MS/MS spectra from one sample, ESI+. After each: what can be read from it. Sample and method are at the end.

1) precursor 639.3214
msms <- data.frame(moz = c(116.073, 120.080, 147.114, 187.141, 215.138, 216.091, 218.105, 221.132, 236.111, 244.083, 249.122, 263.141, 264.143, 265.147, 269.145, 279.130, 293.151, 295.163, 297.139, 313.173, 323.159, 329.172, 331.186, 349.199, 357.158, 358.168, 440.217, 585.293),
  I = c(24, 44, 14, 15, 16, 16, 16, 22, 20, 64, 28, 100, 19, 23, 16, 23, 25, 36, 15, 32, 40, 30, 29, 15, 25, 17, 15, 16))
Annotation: Low-mass fragments fit 120.080 C8H10N+. Commonly read as 120.080 (phenylalanine immonium), though other structures fit. Formula: undetermined. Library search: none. Eluted at 233 s.

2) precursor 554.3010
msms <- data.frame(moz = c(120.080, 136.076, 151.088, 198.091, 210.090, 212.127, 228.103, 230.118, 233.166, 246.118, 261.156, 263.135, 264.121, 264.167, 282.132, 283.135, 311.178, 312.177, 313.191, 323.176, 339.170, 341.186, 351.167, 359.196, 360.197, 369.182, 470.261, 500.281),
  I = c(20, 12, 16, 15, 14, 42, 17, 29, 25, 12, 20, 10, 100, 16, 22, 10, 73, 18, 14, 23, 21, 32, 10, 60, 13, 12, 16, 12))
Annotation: Low-mass fragments fit 136.076 C8H10NO+, 120.080 C8H10N+. Commonly read as 120.080 (phenylalanine immonium), though other structures fit. Formula: undetermined. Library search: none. Eluted at 237 s.

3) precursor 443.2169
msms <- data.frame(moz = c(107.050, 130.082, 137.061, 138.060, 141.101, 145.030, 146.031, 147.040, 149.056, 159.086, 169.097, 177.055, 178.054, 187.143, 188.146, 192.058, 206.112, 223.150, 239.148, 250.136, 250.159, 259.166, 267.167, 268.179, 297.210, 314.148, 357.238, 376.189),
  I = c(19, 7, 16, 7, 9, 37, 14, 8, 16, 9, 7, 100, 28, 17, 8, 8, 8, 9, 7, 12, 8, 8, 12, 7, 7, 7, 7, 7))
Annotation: Tentative composition C24H31N2O6+. Eluted at 252 s.
Peak assignments: 147.040 C4H7N2O4+ | 149.056 C4H9N2O4+ | 169.097 C8H13N2O2+ | 177.055 C10H9O3+ | 187.143 C9H19N2O2+ | 239.148 C10H23O6+ | 250.136 C18H18O+• | 250.159 C18H20N+ | 259.166 C12H23N2O4+

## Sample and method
Organism or sample type: Mus musculus
Mass spectrometer: maXis
Preparation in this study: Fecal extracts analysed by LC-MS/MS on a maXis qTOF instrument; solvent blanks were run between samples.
Method: maXis qTOF, LC-MS/MS
Time: before antibiotics
Material: feces
Treatment: antibiotics (ampicillin, vancomycin, neomycin, metronidazole) and bile acid gavage
Title: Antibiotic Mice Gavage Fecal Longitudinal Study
Keywords: Bile Acids, Gavage Mice, Fecal Longitudinal
Accession: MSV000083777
